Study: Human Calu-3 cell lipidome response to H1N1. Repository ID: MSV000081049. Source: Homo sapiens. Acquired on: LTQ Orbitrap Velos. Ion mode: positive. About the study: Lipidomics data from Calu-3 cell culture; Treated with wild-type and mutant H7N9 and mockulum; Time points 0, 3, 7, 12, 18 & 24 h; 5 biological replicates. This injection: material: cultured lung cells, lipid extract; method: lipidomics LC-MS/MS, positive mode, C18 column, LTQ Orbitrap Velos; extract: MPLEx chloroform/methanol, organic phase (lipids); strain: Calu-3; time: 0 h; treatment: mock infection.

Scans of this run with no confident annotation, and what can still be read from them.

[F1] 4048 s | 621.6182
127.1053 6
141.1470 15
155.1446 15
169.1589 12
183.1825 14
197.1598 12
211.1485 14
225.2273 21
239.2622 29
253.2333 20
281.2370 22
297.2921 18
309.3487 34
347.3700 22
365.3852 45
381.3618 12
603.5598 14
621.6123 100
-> By mass alone: 169.1589 C11H21O+. No confident formula. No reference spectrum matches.

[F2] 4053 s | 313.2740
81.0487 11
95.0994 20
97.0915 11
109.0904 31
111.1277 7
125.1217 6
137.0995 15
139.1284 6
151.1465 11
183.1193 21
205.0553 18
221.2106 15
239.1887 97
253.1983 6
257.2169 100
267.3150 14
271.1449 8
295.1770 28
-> Ion formula C19H37O3+; adduct and structure open. A better scan would help confirm this. Some main peaks are unassigned, so the spectrum may be mixed.

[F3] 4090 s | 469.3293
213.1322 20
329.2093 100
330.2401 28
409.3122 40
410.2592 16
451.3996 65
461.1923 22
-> Tentative composition C28H46NaO4+. A better scan would help confirm this.

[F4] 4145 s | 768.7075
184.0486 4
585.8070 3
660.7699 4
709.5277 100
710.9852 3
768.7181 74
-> Ion formula C47H94NO6+; adduct and structure open. A better scan would help confirm this. Some main peaks are unassigned, so the spectrum may be mixed.

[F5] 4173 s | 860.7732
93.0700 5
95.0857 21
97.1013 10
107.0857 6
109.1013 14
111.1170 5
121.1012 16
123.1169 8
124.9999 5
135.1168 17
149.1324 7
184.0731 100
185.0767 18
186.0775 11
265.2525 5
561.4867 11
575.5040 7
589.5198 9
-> By mass alone: 149.1324 C11H17+, 135.1168 C10H15+, 123.1169 C9H15+, 121.1012 C9H13+, 111.1170 C8H15+, 109.1013 C8H13+, 107.0857 C8H11+, 97.1013 C7H13+, 95.0857 C7H11+. No confident formula. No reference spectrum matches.

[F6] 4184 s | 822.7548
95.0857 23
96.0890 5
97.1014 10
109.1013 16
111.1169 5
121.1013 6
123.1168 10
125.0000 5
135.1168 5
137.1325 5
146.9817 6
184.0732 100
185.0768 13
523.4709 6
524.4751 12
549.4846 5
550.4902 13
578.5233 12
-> By mass alone: 123.1168 C9H15+, 121.1013 C9H13+, 111.1169 C8H15+, 109.1013 C8H13+, 97.1014 C7H13+, 95.0857 C7H11+. No confident formula. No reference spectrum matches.

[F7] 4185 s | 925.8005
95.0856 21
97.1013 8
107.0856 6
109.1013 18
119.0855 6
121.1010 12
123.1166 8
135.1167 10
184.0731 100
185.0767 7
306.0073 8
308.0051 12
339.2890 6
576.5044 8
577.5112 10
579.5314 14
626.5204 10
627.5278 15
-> By mass alone: 135.1167 C10H15+, 123.1166 C9H15+, 121.1010 C9H13+, 119.0855 C9H11+, 109.1013 C8H13+, 107.0856 C8H11+, 97.1013 C7H13+, 95.0856 C7H11+. No confident formula. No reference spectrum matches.

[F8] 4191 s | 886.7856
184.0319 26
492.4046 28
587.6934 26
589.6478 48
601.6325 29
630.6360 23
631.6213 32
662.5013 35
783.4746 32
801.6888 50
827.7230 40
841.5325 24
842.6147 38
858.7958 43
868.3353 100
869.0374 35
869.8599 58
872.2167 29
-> Tentative composition C56H104NO6+.

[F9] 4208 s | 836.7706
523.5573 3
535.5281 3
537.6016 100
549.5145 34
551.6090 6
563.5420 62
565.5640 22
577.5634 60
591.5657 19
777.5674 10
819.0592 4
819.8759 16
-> Tentative composition C52H102NO6+.

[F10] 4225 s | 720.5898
184.0003 100 C3H7NO6P+
579.4408 7 C31H64O7P+
594.4614 3
702.4844 17
703.6816 16
-> Tentative composition C40H83NO7P+.

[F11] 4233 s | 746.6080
184.0005 100 C3H7NO6P+
185.0850 3
605.5966 27
728.8000 6
729.6552 5
-> A weak lead: PE O-37:1, C42H84NO7P, [M+H]+.

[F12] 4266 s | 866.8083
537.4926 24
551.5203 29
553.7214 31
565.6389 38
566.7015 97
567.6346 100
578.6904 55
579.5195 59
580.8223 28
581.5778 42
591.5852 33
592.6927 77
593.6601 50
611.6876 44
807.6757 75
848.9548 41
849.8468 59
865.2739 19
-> Tentative composition C54H106NO6+. The selected precursor is its M+2 isotope peak.

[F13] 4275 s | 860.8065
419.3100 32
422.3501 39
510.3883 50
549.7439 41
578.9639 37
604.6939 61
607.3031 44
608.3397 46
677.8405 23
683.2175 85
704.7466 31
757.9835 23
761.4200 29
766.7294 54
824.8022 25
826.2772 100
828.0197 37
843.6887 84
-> Tentative composition C55H106NO5+. This ion alone may not settle the call.

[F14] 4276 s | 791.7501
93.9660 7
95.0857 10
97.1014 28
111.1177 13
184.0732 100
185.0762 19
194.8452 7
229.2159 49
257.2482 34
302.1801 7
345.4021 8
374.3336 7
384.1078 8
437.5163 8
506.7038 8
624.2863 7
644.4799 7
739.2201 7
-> By mass alone: 97.1014 C7H13+, 95.0857 C7H11+. No confident formula. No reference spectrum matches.

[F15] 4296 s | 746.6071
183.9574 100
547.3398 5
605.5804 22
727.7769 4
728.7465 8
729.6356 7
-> Tentative composition C42H85NO7P+.
